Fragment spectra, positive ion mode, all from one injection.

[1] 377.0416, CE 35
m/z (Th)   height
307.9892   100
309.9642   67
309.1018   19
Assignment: Reads as inorganic or metal-containing ion. This scan alone may not settle the call. Estimated probability 0.78. RT = 3378 s

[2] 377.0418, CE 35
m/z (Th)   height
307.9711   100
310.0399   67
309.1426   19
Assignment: Reads as inorganic or metal-containing ion. This scan alone may not settle the call. Estimated probability 0.78. RT = 3376 s

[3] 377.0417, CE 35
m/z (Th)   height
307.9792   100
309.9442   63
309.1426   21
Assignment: Reads as inorganic or metal-containing ion. Estimated probability 0.80. RT = 3358 s

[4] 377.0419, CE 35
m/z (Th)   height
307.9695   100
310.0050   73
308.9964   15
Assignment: Reads as inorganic or metal-containing ion. This scan alone may not settle the call. Estimated probability 0.78. RT = 3380 s

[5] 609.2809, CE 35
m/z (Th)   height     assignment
449.2609   100
398.2500   95
448.2313   74
397.2372   64
578.2910   33
195.1276   20
437.2743   13
366.3597   12
365.2933   11         C25H37N2+
369.3135   10
436.2678   9
368.2379   8          C27H30N+
577.5073   8
236.1535   8
196.1432   5
435.4482   4
592.4186   4
237.2722   4
593.2454   3
174.1680   3
561.2277   3
337.2724   3
Assignment: [M+H]+ of C33H40N2O9; best candidate, uncertain: Reserpine, COC(=O)C1C2CC3c4[nH]c5cc(OC)ccc5c4CCN3CC2CC(OC(=O)c2cc(OC)c(OC)c(OC)c2)C1OC. This scan alone may not settle the call. Estimated probability 0.52. RT = 3380 s.
Candidates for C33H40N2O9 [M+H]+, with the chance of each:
- Reserpine, COC(=O)C1C2CC3c4[nH]c5cc(OC)ccc5c4CCN3CC2CC(OC(=O)c2cc(OC)c(OC)c(OC)c2)C1OC, p=52%
- Methoserpidine, COC(=O)C1C2CC3c4[nH]c5ccc(OC)cc5c4CCN3CC2CC(OC(=O)c2cc(OC)c(OC)c(OC)c2)C1OC, p=6%
- other, p=42%

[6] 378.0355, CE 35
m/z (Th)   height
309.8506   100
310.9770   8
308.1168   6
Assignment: Reads as inorganic or metal-containing ion. This scan alone may not settle the call. Estimated probability 0.78. RT = 3366 s

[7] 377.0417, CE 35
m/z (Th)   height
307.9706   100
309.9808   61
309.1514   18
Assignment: Reads as inorganic or metal-containing ion. This scan alone may not settle the call. Estimated probability 0.78. RT = 3363 s

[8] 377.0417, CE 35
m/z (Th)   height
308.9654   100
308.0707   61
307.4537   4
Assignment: Reads as inorganic or metal-containing ion. This scan alone may not settle the call. Estimated probability 0.78. RT = 3384 s

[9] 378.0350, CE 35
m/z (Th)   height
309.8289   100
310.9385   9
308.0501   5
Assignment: Reads as inorganic or metal-containing ion. This scan alone may not settle the call. Estimated probability 0.78. RT = 3377 s

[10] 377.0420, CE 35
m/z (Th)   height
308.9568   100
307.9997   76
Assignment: Reads as inorganic or metal-containing ion. This scan alone may not settle the call. Estimated probability 0.78. RT = 3369 s

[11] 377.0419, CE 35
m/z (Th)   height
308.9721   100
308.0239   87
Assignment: Reads as inorganic or metal-containing ion. This scan alone may not settle the call. Estimated probability 0.78. RT = 3373 s

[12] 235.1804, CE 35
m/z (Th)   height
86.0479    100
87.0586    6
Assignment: Best ion formula, uncertain: C14H23N2O+. Estimated probability 0.67. RT = 3374 s

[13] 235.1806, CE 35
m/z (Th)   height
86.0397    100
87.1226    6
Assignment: Best ion formula, uncertain: C14H23N2O+. Much of the strong signal is not assigned to this ion. RT = 3385 s

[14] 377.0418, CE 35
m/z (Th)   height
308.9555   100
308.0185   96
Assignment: Reads as inorganic or metal-containing ion. This scan alone may not settle the call. Estimated probability 0.78. RT = 3371 s

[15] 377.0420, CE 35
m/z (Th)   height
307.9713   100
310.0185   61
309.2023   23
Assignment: Reads as inorganic or metal-containing ion. This scan alone may not settle the call. Estimated probability 0.78. RT = 3367 s

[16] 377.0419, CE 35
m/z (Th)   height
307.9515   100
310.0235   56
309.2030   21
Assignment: Reads as inorganic or metal-containing ion. This scan alone may not settle the call. Estimated probability 0.78. RT = 3365 s

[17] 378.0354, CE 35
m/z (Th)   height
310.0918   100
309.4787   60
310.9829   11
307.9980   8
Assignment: Reads as inorganic or metal-containing ion. This scan alone may not settle the call. Estimated probability 0.78. RT = 3372 s

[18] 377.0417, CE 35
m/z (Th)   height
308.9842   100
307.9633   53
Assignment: Reads as inorganic or metal-containing ion. This scan alone may not settle the call. Estimated probability 0.78. RT = 3360 s

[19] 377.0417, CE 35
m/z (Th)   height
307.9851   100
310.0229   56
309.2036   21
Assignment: Reads as inorganic or metal-containing ion. This scan alone may not settle the call. Estimated probability 0.78. RT = 3356 s

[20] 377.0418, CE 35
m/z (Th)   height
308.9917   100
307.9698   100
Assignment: Reads as inorganic or metal-containing ion. This scan alone may not settle the call. Estimated probability 0.78. RT = 3362 s

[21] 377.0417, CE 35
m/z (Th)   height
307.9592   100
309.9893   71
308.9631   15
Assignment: Reads as inorganic or metal-containing ion. This scan alone may not settle the call. Estimated probability 0.78. RT = 3382 s

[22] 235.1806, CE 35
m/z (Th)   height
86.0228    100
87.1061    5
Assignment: Best ion formula, uncertain: C14H23N2O+. Much of the strong signal is not assigned to this ion. RT = 3379 s

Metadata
Listed for the study as a whole: Jatropha curcas, blank sample
Acquired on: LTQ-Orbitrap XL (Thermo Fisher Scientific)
This injection: tissue: fruit; isolate: KDRI2022_SE15_JC0002; organism: Jatropha curcas; dev stage: stage 2
Study: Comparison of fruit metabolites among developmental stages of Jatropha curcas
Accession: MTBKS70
